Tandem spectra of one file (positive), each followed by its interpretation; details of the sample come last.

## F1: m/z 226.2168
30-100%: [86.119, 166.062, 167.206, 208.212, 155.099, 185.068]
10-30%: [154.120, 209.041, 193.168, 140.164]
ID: Ion formula C14H28NO+; adduct and structure open. This scan alone may not settle the call. Some main peaks are unassigned, so the spectrum may be mixed. Eluted at 26.5 min.

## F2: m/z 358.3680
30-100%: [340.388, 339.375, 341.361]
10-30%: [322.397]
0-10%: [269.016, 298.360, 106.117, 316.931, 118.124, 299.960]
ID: Best ion formula, uncertain: C22H48NO2+. Some main peaks are unassigned, so the spectrum may be mixed. Eluted at 26.4 min.

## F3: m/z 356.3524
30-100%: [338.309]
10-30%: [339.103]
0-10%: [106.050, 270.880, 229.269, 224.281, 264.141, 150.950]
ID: Best ion formula, uncertain: C22H46NO2+. Some main peaks are unassigned, so the spectrum may be mixed. Eluted at 26.2 min.

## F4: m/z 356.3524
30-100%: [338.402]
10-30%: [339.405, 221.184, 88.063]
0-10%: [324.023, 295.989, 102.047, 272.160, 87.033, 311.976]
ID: Best ion formula, uncertain: C22H46NO2+. Some main peaks are unassigned, so the spectrum may be mixed. Eluted at 25.9 min.

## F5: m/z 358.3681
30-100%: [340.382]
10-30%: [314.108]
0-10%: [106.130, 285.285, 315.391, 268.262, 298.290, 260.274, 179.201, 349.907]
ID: Best ion formula, uncertain: C22H48NO2+. Some main peaks are unassigned, so the spectrum may be mixed. Eluted at 26.7 min.

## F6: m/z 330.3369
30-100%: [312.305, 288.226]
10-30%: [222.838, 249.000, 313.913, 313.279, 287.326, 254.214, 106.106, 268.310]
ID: Best ion formula, uncertain: C20H44NO2+. Some main peaks are unassigned, so the spectrum may be mixed. Eluted at 26.5 min.

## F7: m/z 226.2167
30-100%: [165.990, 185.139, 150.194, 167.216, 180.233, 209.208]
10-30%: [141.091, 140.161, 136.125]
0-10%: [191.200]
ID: Best ion formula, uncertain: C14H28NO+. This scan alone may not settle the call. Some main peaks are unassigned, so the spectrum may be mixed. Eluted at 26.7 min.

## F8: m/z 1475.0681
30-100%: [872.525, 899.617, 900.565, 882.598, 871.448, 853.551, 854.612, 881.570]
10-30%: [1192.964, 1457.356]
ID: Best ion formula, uncertain: C81H154NO17P2+. Some main peaks are unassigned, so the spectrum may be mixed. Eluted at 26.1 min.

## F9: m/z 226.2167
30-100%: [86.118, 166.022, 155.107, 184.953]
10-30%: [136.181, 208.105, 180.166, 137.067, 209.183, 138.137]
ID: Best ion formula, uncertain: C14H28NO+. This scan alone may not settle the call. Some main peaks are unassigned, so the spectrum may be mixed. Eluted at 26.1 min.

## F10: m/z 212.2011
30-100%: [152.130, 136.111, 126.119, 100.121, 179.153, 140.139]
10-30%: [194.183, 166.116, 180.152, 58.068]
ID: Best ion formula, uncertain: C13H26NO+. This scan alone may not settle the call. Some main peaks are unassigned, so the spectrum may be mixed. Eluted at 26.5 min.

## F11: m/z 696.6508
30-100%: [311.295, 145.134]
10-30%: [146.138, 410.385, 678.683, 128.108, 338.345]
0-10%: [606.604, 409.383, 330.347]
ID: Best ion formula, uncertain: C43H86NO5+. Eluted at 25.9 min.

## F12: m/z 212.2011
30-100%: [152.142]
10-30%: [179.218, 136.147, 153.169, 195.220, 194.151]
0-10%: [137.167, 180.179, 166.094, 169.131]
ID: Best ion formula, uncertain: C13H26NO+. Eluted at 26.7 min.

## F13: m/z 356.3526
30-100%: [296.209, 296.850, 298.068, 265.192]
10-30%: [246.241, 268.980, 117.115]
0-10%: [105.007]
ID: Ion formula C22H46NO2+; adduct and structure open. Some main peaks are unassigned, so the spectrum may be mixed. Eluted at 26.5 min.

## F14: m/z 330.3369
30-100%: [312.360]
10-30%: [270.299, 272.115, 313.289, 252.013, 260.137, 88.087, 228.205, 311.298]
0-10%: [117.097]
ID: Best ion formula, uncertain: C20H44NO2+. Some main peaks are unassigned, so the spectrum may be mixed. Eluted at 25.9 min.

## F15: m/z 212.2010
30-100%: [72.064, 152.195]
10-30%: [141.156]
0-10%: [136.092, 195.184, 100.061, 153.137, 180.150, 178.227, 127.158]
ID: Best ion formula, uncertain: C13H26NO+. Some main peaks are unassigned, so the spectrum may be mixed. Eluted at 26.2 min.

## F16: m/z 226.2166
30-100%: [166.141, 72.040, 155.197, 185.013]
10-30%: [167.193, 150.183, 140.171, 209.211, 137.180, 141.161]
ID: Best ion formula, uncertain: C14H28NO+. This scan alone may not settle the call. Some main peaks are unassigned, so the spectrum may be mixed. Eluted at 26.2 min.

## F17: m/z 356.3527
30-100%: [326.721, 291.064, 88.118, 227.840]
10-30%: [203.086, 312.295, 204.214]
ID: Ion formula C22H46NO2+; adduct and structure open. Some main peaks are unassigned, so the spectrum may be mixed. Eluted at 26.8 min.

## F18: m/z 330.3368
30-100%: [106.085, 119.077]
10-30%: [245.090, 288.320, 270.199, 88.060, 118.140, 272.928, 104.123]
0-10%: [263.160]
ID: Likely formula C20H40O2 ([M+NH4]+, ion C20H44NO2+). Some main peaks are unassigned, so the spectrum may be mixed. Eluted at 26.4 min.

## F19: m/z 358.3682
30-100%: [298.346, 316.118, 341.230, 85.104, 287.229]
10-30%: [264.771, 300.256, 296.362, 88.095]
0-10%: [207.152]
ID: Ion formula C22H48NO2+; adduct and structure open. Some main peaks are unassigned, so the spectrum may be mixed. Eluted at 26.0 min.

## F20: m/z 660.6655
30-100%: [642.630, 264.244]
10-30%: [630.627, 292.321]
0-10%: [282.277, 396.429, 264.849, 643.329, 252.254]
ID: Best ion formula, uncertain: C44H86NO2+. This scan alone may not settle the call. Eluted at 26.2 min.

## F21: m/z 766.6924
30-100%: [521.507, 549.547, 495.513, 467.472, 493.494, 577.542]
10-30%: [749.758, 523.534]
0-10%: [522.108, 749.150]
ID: Best ion formula, uncertain: C47H92NO6+. This scan alone may not settle the call. Eluted at 26.7 min.

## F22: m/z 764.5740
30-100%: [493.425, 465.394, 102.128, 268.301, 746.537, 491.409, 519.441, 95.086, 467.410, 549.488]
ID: Fragments with one fitting formula: 102.128 C6H16N+, 95.086 C7H11+. Eluted at 26.2 min.

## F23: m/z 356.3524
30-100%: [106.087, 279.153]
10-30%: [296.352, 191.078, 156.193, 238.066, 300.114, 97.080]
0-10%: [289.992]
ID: Best ion formula, uncertain: C22H46NO2+. Some main peaks are unassigned, so the spectrum may be mixed. Eluted at 26.3 min.

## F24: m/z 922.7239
30-100%: [146.982 [C2H5NaO4P+], 739.658 [C47H88NaO4+ loss of C5H14NO4P], 717.676]
10-30%: [863.650 [C49H93NaO8P+ loss of C3H9N], 922.726 [C52H102NNaO8P+ (precursor)]]
0-10%: [467.254 [C23H41NaO6P+], 265.253, 95.085]
ID: Likely the lipid PC 44:1 (C52H102NO8P, [M+Na]+). This ion alone may not settle the call. Eluted at 25.9 min.

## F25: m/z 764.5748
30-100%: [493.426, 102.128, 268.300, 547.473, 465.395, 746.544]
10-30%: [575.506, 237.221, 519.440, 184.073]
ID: Fragments with one fitting formula: 102.128 C6H16N+. Eluted at 26.1 min.

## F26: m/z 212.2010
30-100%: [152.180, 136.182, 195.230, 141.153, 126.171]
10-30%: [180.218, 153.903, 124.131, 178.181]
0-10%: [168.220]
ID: Best ion formula, uncertain: C13H26NO+. Some main peaks are unassigned, so the spectrum may be mixed. Eluted at 26.4 min.

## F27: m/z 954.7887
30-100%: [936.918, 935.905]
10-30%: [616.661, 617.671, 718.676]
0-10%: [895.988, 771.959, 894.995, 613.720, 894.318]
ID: Best ion formula, uncertain: C56H109NO8P+. This ion alone may not settle the call. Eluted at 26.6 min.

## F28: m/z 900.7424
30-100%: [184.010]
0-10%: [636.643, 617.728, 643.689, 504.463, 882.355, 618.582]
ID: Best ion formula, uncertain: C52H103NO8P+. This scan alone may not settle the call. Eluted at 26.0 min.

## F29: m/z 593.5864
30-100%: [593.587 [C39H77O3+ (precursor)]]
10-30%: [95.086 [C7H11+], 97.101 [C7H13+], 99.117 [C7H15+], 310.311, 109.101 [C8H13+], 123.117 [C9H15+], 111.117 [C8H15+], 113.133 [C8H17+], 327.335]
ID: Best ion formula, uncertain: C39H77O3+. This ion alone may not settle the call. Eluted at 26.0 min.

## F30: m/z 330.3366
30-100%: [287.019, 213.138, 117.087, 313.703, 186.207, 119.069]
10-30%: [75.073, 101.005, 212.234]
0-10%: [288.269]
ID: Best ion formula, uncertain: C20H44NO2+. Some main peaks are unassigned, so the spectrum may be mixed. Eluted at 26.2 min.

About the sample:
Sample origin: Homo sapiens
MS platform: LTQ Orbitrap Velos
Strain: HEK293T
Time: 48 h
Material: cells
Data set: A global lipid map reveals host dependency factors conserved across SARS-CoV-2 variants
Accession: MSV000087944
